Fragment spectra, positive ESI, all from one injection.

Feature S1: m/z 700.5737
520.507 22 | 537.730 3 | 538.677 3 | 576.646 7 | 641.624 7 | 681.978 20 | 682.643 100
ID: Ion formula probably C40H78NO8+. Some main peaks are unassigned, so the spectrum may be mixed. It comes off at 1153 s.

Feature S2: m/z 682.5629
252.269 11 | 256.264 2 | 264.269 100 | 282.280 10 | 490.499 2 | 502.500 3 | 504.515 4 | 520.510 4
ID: Likely the lipid HexCer 34:1;O2 (C40H77NO8, [M+H-H2O]+). It comes off at 1155 s.
Peaks:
  252.269 = C17H34N+
  264.269 = C18H34N+
  282.280 = C18H36NO+
  504.515 = C34H66NO+ loss of C6H10O6

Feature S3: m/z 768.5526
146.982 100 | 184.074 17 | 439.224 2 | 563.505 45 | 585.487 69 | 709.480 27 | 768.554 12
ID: Ion C41H80NNaO8P+, likely [M+Na]+ of C41H80NO8P; structure open. Class: Glycerophospholipids. It comes off at 1155 s.
Peaks:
  146.982 = C2H5NaO4P+
  563.505 = C36H67O4+
  585.487 = C36H66NaO4+ loss of C5H14NO4P
  709.480 = C38H71NaO8P+ loss of C3H9N
  768.554 = C41H80NNaO8P+ precursor

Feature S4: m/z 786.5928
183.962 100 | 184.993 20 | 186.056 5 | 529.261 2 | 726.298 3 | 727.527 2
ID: Ion formula probably C44H83NO8P+. The selected precursor is its M+2 isotope peak. It comes off at 1159 s.

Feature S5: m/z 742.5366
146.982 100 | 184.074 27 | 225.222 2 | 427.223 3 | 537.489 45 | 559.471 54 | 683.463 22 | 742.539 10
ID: Ion formula probably C39H78NNaO8P+. Class: Glycerophospholipids. It comes off at 1167 s.
Peaks:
  146.982 = C2H5NaO4P+
  537.489 = C34H65O4+
  559.471 = C34H64NaO4+ loss of C5H14NO4P
  683.463 = C36H69NaO8P+ loss of C3H9N
  742.539 = C39H78NNaO8P+ precursor

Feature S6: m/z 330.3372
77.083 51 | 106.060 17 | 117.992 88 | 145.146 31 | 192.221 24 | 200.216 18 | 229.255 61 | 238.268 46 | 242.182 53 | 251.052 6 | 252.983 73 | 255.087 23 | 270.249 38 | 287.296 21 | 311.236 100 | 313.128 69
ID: Ion formula probably C20H44NO2+. Some main peaks are unassigned, so the spectrum may be mixed. It comes off at 1170 s.

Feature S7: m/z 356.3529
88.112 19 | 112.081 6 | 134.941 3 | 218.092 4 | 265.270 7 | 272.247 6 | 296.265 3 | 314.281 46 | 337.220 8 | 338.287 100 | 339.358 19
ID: Composition C22H46NO2+; not identified further. Some main peaks are unassigned, so the spectrum may be mixed. It comes off at 1176 s.

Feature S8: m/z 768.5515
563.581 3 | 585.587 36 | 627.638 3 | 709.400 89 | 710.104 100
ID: Ion formula probably C41H80NNaO8P+. A better scan would help confirm this. Some main peaks are unassigned, so the spectrum may be mixed. It comes off at 1177 s.

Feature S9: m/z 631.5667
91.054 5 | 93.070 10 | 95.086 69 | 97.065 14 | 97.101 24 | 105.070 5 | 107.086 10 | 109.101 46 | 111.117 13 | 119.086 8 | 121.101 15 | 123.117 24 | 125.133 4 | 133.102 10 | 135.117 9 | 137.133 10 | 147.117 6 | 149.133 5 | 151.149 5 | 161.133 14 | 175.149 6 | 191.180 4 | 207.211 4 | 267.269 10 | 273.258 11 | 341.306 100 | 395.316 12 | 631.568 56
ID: Ion C41H75O4+, likely [M+H-H2O]+ of C41H76O5; structure open. Class: Glycerolipids. It comes off at 1178 s.
Peaks:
  91.054 = C7H7+
  93.070 = C7H9+
  95.086 = C7H11+
  97.065 = C6H9O+
  97.101 = C7H13+
  105.070 = C8H9+
  107.086 = C8H11+
  109.101 = C8H13+
  111.117 = C8H15+
  119.086 = C9H11+
  121.101 = C9H13+
  123.117 = C9H15+
  133.102 = C10H13+
  135.117 = C10H15+
  137.133 = C10H17+
  147.117 = C11H15+
  149.133 = C11H17+
  151.149 = C11H19+
  161.133 = C12H17+
  175.149 = C13H19+
  191.180 = C14H23+
  267.269 = C18H35O+
  273.258 = C20H33+
  341.306 = C21H41O3+
  395.316 = C24H43O4+
  631.568 = C41H75O4+ precursor

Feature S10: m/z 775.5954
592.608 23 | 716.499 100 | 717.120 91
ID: Ion formula probably C42H84N2O8P+. A better scan would help confirm this. Some main peaks are unassigned, so the spectrum may be mixed. It comes off at 1181 s.

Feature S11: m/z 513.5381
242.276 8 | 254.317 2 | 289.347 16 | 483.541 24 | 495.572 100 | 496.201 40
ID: Likely inorganic or metal-containing ion. It comes off at 1187 s.

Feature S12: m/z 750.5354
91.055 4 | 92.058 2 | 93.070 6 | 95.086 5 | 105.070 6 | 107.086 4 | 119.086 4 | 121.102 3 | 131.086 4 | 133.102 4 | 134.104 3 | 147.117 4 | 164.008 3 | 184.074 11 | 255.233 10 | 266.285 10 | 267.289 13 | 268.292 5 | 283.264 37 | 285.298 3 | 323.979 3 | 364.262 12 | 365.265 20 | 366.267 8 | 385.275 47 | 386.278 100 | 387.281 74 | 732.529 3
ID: Small ions: 105.070 C8H9+, 95.086 C7H11+, 93.070 C7H9+. No formula scored well. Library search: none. It comes off at 1191 s.

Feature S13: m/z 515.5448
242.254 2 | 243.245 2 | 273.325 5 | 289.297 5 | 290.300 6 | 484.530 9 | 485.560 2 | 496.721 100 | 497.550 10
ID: Likely inorganic or metal-containing ion. A better scan would help confirm this. It comes off at 1193 s.

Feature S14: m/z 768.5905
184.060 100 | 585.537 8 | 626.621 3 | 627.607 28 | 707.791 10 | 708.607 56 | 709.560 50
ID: Ion formula probably C44H83NO7P+. Class: Glycerophospholipids. A better scan would help confirm this. It comes off at 1207 s.
Peaks:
  184.060 = C8H10NO4+
  585.537 = C36H74O3P+ loss of C8H9NO4
  627.607 = C43H79O2+ loss of CH4NO5P

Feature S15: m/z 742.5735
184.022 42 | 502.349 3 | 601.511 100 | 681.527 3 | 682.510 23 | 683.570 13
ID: Ion formula probably C42H81NO7P+. A better scan would help confirm this. It comes off at 1207 s.

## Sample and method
Organism: Homo sapiens
Acquired on: LTQ Orbitrap Velos
Preparation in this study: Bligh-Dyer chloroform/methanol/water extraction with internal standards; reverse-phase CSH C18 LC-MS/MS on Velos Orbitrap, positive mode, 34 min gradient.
Run details: time: 48 h; strain: HEK293T; treatment: viral protein orf8 plasmid; material: cells
Dataset: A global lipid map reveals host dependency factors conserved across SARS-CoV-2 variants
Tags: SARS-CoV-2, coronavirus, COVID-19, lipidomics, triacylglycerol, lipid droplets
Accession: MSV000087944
